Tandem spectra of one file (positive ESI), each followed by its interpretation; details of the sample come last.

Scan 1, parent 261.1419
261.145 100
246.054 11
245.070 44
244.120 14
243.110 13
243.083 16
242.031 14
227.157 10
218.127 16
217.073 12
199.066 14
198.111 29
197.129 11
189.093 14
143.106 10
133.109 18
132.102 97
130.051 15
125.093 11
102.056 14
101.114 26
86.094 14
[M+H]+ of C11H20N2O5; a weak lead is gamma-Glutamylleucine, CC(C)CC(NC(=O)CCC(N)C(=O)O)C(=O)O or something close to it. Likely class: Carboxylic acids and derivatives. This scan alone may not settle the call. Eluted at 1.3 min.
Peak assignments: 102.056 C4H8NO2+ | 130.051 C5H8NO3+ | 132.102 C6H14NO2+ | 143.106 C8H15O2+ | 197.129 C10H17N2O2+ | 198.111 C10H16NO3+ | 244.120 C11H18NO5+ | 261.145 C11H21N2O5+ precursor
Candidates for C11H20N2O5 [M+H]+, with the chance of each: gamma-Glutamylleucine, CC(C)CC(NC(=O)CCC(N)C(=O)O)C(=O)O: 0.35 | gamma-Glu-Ile, CCC(C)C(NC(=O)CCC(N)C(=O)O)C(=O)O: 0.15 | something else: 0.50

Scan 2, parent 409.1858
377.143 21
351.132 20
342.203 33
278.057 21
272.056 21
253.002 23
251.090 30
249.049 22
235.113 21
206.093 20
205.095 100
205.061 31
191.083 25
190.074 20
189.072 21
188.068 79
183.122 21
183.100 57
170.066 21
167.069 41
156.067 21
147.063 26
Best ion formula, uncertain: C22H25N4O4+. This scan alone may not settle the call. Eluted at 1.3 min.
Peak assignments: 156.067 C7H10NO3+ | 167.069 C9H11O3+ | 183.122 C8H15N4O+ | 188.068 C6H10N3O4+ | 191.083 C10H11N2O2+ | 205.061 C10H9N2O3+ | 206.093 C10H12N3O2+ | 235.113 C17H15O+ | 278.057 C15H8N3O3+ | 351.132 C20H19N2O4+

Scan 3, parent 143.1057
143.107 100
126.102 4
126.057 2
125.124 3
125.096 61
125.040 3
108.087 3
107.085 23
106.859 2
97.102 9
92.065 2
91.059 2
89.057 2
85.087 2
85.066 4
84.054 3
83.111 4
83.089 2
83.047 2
C8H15O2+; most likely C8H14O2 as [M+H]+. No structure assigned. This scan alone may not settle the call. Eluted at 1.4 min.
Peak assignments: 85.066 C5H9O+ | 97.102 C7H13+ | 107.085 C8H11+ | 125.096 C8H13O+ | 143.107 C8H15O2+ precursor
Candidates for C8H14O2 [M+H]+, with the chance of each: gamma-Octanolactone, CCCCC1CCC(=O)O1: 0.09 | 3,6-Octanedione, CCC(=O)CCC(=O)CC: 0.04 | 6-methylheptane-2,5-dione, CC(=O)CCC(=O)C(C)C: 0.03 | 3-methylheptane-2,6-dione, CC(=O)CCC(C)C(C)=O: 0.03 | 2,5-Octanedione, CCCC(=O)CCC(C)=O: 0.03 | something else: 0.78

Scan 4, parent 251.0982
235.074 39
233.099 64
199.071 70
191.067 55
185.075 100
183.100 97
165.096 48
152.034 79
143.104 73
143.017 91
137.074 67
Best ion formula, uncertain: C10H16N2NaO4+. This ion alone may not settle the call. Eluted at 1.4 min.
Peak assignments: 191.067 C9H12NaO3+

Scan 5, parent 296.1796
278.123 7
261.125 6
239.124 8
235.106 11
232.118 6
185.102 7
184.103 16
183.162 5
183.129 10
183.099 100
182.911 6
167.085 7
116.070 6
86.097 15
Low-mass fragments fit 116.070 C5H10NO2+, 86.097 C5H12N+. Eluted at 1.4 min.

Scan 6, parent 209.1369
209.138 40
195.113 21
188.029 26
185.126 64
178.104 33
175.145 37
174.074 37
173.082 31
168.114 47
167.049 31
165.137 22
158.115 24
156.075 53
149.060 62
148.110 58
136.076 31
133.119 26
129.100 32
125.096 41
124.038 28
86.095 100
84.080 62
Low-mass fragments fit 86.095 C5H12N+, 84.080 C5H10N+. Often a marker: 86.095 (leucine or isoleucine immonium), 84.080 (lysine or pipecolate immonium); isomers are possible. Eluted at 1.5 min.

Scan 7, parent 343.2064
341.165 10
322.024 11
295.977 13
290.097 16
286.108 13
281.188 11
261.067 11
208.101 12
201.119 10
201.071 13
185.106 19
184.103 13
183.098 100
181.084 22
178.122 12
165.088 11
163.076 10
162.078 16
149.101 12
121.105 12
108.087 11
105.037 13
The ion is C16H32NaO6+. This scan alone may not settle the call. Eluted at 1.5 min.

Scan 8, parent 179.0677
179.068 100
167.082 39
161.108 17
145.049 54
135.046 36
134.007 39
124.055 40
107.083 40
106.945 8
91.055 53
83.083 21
Best ion formula, uncertain: C8H12NaO3+. This ion alone may not settle the call. Eluted at 1.5 min.

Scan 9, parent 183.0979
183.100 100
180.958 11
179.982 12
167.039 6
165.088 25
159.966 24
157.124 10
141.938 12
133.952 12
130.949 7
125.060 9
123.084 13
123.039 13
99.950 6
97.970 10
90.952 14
Best ion formula, uncertain: C8H16NaO3+. This scan alone may not settle the call. Eluted at 1.6 min.

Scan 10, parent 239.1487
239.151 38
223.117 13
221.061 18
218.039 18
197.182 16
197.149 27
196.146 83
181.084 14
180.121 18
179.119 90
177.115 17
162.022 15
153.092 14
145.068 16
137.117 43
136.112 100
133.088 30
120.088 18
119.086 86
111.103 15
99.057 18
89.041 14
Formula candidates: C11H19N4O2+ (score 0.22, explains 63%). Low-mass fragments fit 99.057 C4H7N2O+. Eluted at 1.7 min.

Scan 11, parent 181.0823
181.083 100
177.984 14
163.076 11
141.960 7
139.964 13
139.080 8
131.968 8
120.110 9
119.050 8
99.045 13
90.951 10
Best ion formula, uncertain: C8H14NaO3+. This ion alone may not settle the call. Eluted at 1.7 min.

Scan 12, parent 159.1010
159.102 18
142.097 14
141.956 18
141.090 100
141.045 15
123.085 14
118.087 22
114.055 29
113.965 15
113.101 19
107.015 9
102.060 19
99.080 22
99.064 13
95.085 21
C8H15O3+; most likely C8H14O3 as [M+H]+. No structure assigned. Eluted at 1.7 min.

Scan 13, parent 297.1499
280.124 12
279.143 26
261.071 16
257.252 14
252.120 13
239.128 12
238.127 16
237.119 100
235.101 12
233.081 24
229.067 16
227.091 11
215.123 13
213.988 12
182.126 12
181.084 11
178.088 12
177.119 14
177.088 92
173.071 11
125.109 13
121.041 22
Neutral losses: NH3 to 280.124. Low-mass fragments fit 125.109 C7H13N2+. Eluted at 1.7 min.

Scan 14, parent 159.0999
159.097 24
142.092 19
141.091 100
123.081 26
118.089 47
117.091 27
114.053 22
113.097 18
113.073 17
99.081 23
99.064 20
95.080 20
Best ion formula, uncertain: C8H15O3+. Eluted at 1.7 min.
Peak assignments: 99.081 C6H11O+ | 113.097 C7H13O+ | 117.091 C6H13O2+ | 123.081 C8H11O+ | 141.091 C8H13O2+
Candidates for C8H14O3 [M+H]+, with the chance of each: hex-3-en-1-yl methyl carbonate, CCC=CCCOC(=O)OC: 0.08 | Mollisilactone, CC(C)CC1CC(O)C(=O)O1: 0.04 | something else: 0.88

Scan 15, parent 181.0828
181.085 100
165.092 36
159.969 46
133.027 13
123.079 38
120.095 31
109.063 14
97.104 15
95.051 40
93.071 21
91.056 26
The ion is C8H14NaO3+. This ion alone may not settle the call. Eluted at 1.8 min.

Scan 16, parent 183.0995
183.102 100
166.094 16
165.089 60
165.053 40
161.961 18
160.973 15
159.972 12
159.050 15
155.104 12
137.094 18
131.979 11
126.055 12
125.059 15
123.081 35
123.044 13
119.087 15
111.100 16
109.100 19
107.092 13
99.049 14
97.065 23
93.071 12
The ion is C10H15O3+. This scan alone may not settle the call. Eluted at 1.9 min.

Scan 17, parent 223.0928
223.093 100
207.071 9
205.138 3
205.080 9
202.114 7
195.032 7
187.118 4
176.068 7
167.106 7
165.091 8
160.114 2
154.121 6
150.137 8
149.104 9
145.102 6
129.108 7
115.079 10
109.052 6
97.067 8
Best ion formula, uncertain: C10H16NaO4+. This ion alone may not settle the call. Eluted at 1.9 min.

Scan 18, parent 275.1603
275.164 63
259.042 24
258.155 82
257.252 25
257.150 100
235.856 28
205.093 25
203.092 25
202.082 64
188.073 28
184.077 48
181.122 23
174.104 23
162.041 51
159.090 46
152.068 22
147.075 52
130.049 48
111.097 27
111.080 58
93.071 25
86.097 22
Formula candidates: C12H23N2O5+ (score 0.89, explains 70%). Top candidate: [M+H]+ of C12H22N2O5. Assuming C12H23N2O5+: peaks explained: 257.150 C12H21N2O4+, 203.092 C9H15O5+, 181.122 C11H17O2+, 162.041 C5H8NO5+, 159.090 C10H11N2+, 147.075 C5H11N2O3+, 130.049 C5H8NO3+, 111.080 C7H11O+, 93.071 C7H9+, 86.097 C5H12N+. Neutral losses: H2O to 257.150. Eluted at 1.9 min.

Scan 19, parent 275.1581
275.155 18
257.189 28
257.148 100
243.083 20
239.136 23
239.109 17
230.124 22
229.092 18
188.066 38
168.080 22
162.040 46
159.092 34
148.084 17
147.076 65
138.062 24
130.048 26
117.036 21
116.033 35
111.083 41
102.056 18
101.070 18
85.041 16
Best ion formula, uncertain: C12H23N2O5+. This ion alone may not settle the call. Eluted at 1.9 min.
Peak assignments: 85.041 C3H5N2O+ | 101.070 C4H9N2O+ | 102.056 C4H8NO2+ | 116.033 C4H6NO3+ | 130.048 C5H8NO3+ | 147.076 C5H11N2O3+ | 159.092 C10H11N2+ | 162.040 C5H8NO5+ | 257.148 C12H21N2O4+

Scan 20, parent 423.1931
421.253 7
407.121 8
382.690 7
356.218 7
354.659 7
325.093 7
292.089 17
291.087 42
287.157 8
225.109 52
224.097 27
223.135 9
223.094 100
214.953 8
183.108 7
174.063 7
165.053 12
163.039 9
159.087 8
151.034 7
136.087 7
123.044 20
Best ion formula, uncertain: C20H32NaO8+. This scan alone may not settle the call. Eluted at 1.9 min.
Peak assignments: 123.044 C7H7O2+ | 163.039 C9H7O3+ | 223.094 C10H16NaO4+ | 223.135 C13H19O3+ | 225.109 C10H18NaO4+ | 291.087 C13H16NaO6+ | 325.093 C13H18NaO8+

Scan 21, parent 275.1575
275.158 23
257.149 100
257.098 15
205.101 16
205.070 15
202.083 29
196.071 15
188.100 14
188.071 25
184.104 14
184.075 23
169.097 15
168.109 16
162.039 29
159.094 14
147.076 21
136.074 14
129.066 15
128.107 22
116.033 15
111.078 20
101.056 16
Formula candidates: C12H23N2O5+ (score 0.39, explains 46%). Neutral losses: H2O to 257.149. Low-mass fragments fit 116.033 C4H6NO3+. Eluted at 2.0 min.

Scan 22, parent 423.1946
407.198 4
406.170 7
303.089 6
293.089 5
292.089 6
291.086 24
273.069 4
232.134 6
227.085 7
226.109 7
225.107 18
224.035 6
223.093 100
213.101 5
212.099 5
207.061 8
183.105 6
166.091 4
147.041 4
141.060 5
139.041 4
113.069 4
Best ion formula, uncertain: C20H32NaO8+. This scan alone may not settle the call. Eluted at 2.0 min.
Peak assignments: 147.041 C7H8NaO2+ | 207.061 C9H12NaO4+ | 223.093 C10H16NaO4+ | 225.107 C10H18NaO4+ | 291.086 C13H16NaO6+

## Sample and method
Organism: Homo sapiens
Mass spectrometer: maXis
Study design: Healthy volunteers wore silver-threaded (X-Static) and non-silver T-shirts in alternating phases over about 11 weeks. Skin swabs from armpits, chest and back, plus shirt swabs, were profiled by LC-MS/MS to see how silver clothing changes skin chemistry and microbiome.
Clinical group: healthy
Material: skin swab, chest
Time: Week 3
Method: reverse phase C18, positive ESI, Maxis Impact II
Data set: Lululemon clothes study
Accession: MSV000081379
